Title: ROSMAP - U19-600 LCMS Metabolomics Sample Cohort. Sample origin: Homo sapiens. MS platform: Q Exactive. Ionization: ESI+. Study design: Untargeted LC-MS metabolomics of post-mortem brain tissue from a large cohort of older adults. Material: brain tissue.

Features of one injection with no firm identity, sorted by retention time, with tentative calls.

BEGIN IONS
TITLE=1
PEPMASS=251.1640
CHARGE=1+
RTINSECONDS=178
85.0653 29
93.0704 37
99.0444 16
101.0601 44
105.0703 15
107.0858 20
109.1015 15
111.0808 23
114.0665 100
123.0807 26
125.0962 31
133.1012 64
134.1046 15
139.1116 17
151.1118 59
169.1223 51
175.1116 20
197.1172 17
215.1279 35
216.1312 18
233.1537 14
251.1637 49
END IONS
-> Composition C15H23O3+; not identified further.
Peak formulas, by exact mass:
85.0653 C5H9O+
93.0704 C7H9+
99.0444 C5H7O2+
101.0601 C5H9O2+
105.0703 C8H9+
107.0858 C8H11+
109.1015 C8H13+
111.0808 C7H11O+
123.0807 C8H11O+
125.0962 C8H13O+
133.1012 C10H13+
139.1116 C9H15O+
151.1118 C10H15O+
169.1223 C10H17O2+ loss of C5H6O
175.1116 C12H15O+ loss of C3H8O2
197.1172 C11H17O3+ loss of C4H6
233.1537 C15H21O2+ loss of H2O
251.1637 C15H23O3+ precursor

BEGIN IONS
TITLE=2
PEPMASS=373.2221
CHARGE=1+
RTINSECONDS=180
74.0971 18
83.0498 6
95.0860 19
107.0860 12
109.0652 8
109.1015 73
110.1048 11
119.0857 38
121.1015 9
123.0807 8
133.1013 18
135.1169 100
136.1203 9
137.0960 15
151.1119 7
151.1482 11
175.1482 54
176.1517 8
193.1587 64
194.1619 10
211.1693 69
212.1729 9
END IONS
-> Likely formula C19H32O7 ([M+H]+, ion C19H33O7+).
Peak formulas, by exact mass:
83.0498 C5H7O+
95.0860 C7H11+
107.0860 C8H11+
109.0652 C7H9O+
109.1015 C8H13+
119.0857 C9H11+
121.1015 C9H13+
123.0807 C8H11O+
133.1013 C10H13+
135.1169 C10H15+
137.0960 C9H13O+
151.1119 C10H15O+
151.1482 C11H19+
175.1482 C13H19+
193.1587 C13H21O+
211.1693 C13H23O2+
Structure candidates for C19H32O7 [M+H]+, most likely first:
CC1=CC(=O)CC(C)(C)C1CCC(C)OC1OC(CO)C(O)C(O)C1O, p=12%
none of these, p=88%

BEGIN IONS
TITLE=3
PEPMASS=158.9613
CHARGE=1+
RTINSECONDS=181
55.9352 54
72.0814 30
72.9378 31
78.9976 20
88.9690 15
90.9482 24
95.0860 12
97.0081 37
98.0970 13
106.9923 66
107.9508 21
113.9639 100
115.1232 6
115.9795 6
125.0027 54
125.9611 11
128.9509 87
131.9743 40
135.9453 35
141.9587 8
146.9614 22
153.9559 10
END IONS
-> Reads as inorganic or metal-containing ion.

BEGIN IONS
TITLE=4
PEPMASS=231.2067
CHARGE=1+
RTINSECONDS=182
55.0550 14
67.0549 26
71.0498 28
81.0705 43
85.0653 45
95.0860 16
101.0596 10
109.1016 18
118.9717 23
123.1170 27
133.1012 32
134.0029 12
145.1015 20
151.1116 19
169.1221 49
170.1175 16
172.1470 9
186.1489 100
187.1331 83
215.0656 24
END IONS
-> Precursor loses C2H7N to 186.1489. By mass alone: 123.1170 C9H15+, 101.0596 C5H9O2+, 85.0653 C5H9O+. No confident formula. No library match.

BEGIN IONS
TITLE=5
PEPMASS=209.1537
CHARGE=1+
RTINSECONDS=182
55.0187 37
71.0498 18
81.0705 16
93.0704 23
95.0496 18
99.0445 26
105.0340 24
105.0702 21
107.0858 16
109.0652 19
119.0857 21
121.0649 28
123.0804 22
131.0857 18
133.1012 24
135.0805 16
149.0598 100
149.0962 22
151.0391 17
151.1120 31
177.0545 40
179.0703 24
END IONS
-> Composition C13H21O2+; not identified further.
Peak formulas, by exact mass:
55.0187 C3H3O+
71.0498 C4H7O+
81.0705 C6H9+
93.0704 C7H9+
95.0496 C6H7O+
99.0445 C5H7O2+
105.0340 C7H5O+
105.0702 C8H9+
107.0858 C8H11+
109.0652 C7H9O+
119.0857 C9H11+ loss of C4H10O2
121.0649 C8H9O+ loss of C5H12O
123.0804 C8H11O+ loss of C5H10O
131.0857 C10H11+ loss of C3H10O2
133.1012 C10H13+ loss of C3H8O2
135.0805 C9H11O+ loss of C4H10O
149.0962 C10H13O+ loss of C3H8O
151.1120 C10H15O+ loss of C3H6O

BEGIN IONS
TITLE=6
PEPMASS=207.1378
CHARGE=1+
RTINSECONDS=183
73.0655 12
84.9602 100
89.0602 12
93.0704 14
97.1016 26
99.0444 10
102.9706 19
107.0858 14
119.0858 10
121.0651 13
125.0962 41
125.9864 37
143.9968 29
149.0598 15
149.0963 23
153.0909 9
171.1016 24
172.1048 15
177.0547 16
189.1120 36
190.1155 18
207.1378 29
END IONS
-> Likely formula C13H18O2 ([M+H]+, ion C13H19O2+). Some main peaks are unassigned, so the spectrum may be mixed.

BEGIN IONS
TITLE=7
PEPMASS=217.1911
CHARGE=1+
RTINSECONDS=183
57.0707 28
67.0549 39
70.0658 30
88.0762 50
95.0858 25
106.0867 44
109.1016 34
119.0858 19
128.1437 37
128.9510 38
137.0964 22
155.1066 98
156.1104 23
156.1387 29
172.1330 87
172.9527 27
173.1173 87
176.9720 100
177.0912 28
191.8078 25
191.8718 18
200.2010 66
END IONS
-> Ion formula probably C11H25N2O2+. This ion alone may not settle the call. Some main peaks are unassigned, so the spectrum may be mixed.

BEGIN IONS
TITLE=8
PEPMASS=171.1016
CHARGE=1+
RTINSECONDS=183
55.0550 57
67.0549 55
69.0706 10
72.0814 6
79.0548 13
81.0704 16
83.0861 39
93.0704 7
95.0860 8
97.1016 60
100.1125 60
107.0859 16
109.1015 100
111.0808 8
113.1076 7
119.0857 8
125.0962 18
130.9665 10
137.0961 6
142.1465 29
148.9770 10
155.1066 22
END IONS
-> Likely formula C9H14O3 ([M+H]+, ion C9H15O3+).
Peak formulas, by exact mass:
55.0550 C4H7+
67.0549 C5H7+
69.0706 C5H9+
79.0548 C6H7+ loss of C3H8O3
81.0704 C6H9+ loss of C3H6O3
83.0861 C6H11+ loss of C3H4O3
93.0704 C7H9+ loss of C2H6O3
95.0860 C7H11+ loss of C2H4O3
97.1016 C7H13+ loss of C2H2O3
107.0859 C8H11+ loss of CH2O2 + H2O
109.1015 C8H13+ loss of CH2O3
111.0808 C7H11O+ loss of C2H4O2
125.0962 C8H13O+ loss of CH2O2
